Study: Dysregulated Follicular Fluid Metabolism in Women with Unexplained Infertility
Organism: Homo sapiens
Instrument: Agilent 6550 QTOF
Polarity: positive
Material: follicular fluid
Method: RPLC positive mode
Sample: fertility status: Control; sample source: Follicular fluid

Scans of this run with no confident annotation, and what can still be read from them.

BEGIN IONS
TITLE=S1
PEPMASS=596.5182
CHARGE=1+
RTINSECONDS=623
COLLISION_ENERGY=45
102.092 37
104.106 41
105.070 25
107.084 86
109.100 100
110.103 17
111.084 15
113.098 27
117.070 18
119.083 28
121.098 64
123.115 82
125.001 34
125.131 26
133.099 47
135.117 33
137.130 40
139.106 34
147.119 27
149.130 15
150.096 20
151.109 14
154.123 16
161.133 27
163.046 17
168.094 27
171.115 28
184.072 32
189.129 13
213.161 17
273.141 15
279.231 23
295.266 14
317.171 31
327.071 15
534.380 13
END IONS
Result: Low-mass fragments fit 171.115 C13H15+, 135.117 C10H15+, 125.131 C9H17+, 109.100 C8H13+, 107.084 C8H11+, 105.070 C8H9+, 104.106 C5H14NO+. Commonly read as 104.106 (choline), though other structures fit.

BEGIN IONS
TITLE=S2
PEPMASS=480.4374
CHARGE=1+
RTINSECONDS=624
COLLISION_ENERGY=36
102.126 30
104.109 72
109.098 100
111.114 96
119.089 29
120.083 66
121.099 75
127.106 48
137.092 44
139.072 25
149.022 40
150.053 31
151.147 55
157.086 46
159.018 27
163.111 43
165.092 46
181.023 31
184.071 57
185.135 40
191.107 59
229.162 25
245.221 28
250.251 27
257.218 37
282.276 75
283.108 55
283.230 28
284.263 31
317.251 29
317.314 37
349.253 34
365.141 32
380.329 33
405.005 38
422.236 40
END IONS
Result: Low-mass fragments fit 163.111 C11H15O+, 151.147 C11H19+.

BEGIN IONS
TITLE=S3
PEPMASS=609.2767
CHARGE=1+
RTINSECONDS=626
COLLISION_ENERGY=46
104.106 13 C5H14NO+
105.109 4
106.067 5
119.083 5
123.114 5
124.997 5 C4HN2O3+
125.092 3
127.110 4
132.081 5
135.125 4
143.072 4
147.078 3
152.047 8
153.127 4 C10H17O+
157.096 4
159.111 4
174.090 69 C11H12NO+
178.086 3
184.071 19
185.072 5
190.083 3
192.102 7
195.064 100 C10H11O4+ (*C(=O)c1cc(OC)c(OC)c(OC)c1)
195.103 5
224.124 4
236.125 13 C13H18NO3+
250.141 4 C14H20NO3+
276.141 5
278.149 3
288.132 3
336.159 8 C21H22NO3+
397.207 7
402.137 3
436.193 6 C22H30NO8+
448.187 8 C30H26NO3+
609.274 3 C33H41N2O9+ (precursor)
END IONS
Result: [M+H]+ of C33H40N2O9, probably Reserpine, COC(=O)C1C2CC3c4[nH]c5cc(OC)ccc5c4CCN3CC2CC(OC(=O)c2cc(OC)c(OC)c(OC)c2)C1OC.
Chance of each structure for C33H40N2O9 [M+H]+: Reserpine, COC(=O)C1C2CC3c4[nH]c5cc(OC)ccc5c4CCN3CC2CC(OC(=O)c2cc(OC)c(OC)c(OC)c2)C1OC 0.73 | Methoserpidine, COC(=O)C1C2CC3c4[nH]c5ccc(OC)cc5c4CCN3CC2CC(OC(=O)c2cc(OC)c(OC)c(OC)c2)C1OC 0.21 | something else 0.06

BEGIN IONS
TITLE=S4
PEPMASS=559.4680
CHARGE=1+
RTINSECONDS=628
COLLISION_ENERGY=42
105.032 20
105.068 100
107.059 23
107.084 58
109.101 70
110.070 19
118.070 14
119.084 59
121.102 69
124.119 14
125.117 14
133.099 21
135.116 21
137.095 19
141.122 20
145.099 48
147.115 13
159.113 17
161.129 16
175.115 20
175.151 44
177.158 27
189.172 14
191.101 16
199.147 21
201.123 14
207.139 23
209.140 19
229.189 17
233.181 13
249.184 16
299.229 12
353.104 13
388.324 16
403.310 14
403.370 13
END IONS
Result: Low-mass fragments fit 147.115 C11H15+, 145.099 C11H13+, 137.095 C9H13O+, 135.116 C10H15+, 110.070 C5H8N3+, 109.101 C8H13+, 107.059 C6H7N2+. Commonly read as 110.070 (histidine immonium), though other structures fit.

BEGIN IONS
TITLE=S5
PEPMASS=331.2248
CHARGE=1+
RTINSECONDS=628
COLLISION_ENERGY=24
105.053 3
105.068 18 C8H9+
109.064 100 C7H9O+
109.100 4 C8H13+
110.067 8
119.084 11 C9H11+
121.064 4
123.079 7 C8H11O+
125.058 3
133.100 3
145.100 9 C11H13+
147.116 4
149.095 6 C10H13O+
157.098 6
159.113 5
161.133 4
163.104 4
173.138 7
175.110 5 C12H15O+
175.147 6 C13H19+
177.126 5 C12H17O+
181.101 4
187.145 4
197.133 5
199.145 4
201.169 3
204.145 3
205.164 3
253.197 5
270.192 6
271.203 4 C19H27O+ (loss of C2H4O2)
295.162 4
295.204 9 C21H27O+ (loss of 2 H2O)
315.188 6
316.189 5
331.225 12 C21H31O3+ (precursor)
END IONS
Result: [M+H]+ of C21H30O3; best candidate, uncertain: hydroxyprogesterone, CC(=O)C1(O)CCC2C3CCC4=CC(=O)CCC4(C)C3CCC21C. Likely class: Steroids and steroid derivatives.
Chance of each structure for C21H30O3 [M+H]+: hydroxyprogesterone, CC(=O)C1(O)CCC2C3CCC4=CC(=O)CCC4(C)C3CCC21C 0.54 | 16alpha-hydroxyprogesterone, CC(=O)C1C(O)CC2C3CCC4=CC(=O)CCC4(C)C3CCC21C 0.11 | CC(=O)C1CCC2(O)C3CCC4=CC(=O)CCC4(C)C3CCC12C 0.05 | CC(=O)C1(O)CC(C)C2C3CCC4=CC(=O)CCC4C3CCC21C 0.05 | 15beta-Hydroxyprogesterone, CC(=O)C1CC(O)C2C3CCC4=CC(=O)CCC4(C)C3CCC12C 0.03 | something else 0.22

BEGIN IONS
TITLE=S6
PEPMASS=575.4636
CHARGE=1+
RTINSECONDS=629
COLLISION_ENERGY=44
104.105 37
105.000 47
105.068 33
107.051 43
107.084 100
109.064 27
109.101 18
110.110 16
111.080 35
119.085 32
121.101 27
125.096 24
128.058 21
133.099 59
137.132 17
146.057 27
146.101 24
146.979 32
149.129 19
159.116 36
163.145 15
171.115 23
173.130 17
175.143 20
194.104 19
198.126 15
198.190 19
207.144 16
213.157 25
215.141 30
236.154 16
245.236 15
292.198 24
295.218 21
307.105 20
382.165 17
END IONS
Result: Best ion formula, uncertain: C36H63O5+. Another ion of the same compound would help confirm this.

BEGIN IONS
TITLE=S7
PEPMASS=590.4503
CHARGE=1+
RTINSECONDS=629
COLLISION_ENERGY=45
104.106 100 C5H14NO+
123.116 4
124.999 28 C2H6O4P+
127.067 3
166.061 17 C5H13NO3P+
184.072 40 C5H15NO4P+
END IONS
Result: Tentatively the lipid LPC O-24:2 (C32H64NO6P, [M+H]+).

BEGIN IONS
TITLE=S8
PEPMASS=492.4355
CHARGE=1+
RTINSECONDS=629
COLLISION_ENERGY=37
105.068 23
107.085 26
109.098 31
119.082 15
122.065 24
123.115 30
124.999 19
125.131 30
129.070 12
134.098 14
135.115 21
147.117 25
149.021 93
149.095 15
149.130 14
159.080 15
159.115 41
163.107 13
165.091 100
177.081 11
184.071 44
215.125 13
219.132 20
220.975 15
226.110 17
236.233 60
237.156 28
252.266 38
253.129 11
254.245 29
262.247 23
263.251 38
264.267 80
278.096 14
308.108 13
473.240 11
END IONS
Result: Low-mass fragments fit 165.091 C10H13O2+, 163.107 C6H15N2O3+, 159.115 C12H15+, 147.117 C11H15+, 125.131 C9H17+, 107.085 C8H11+.
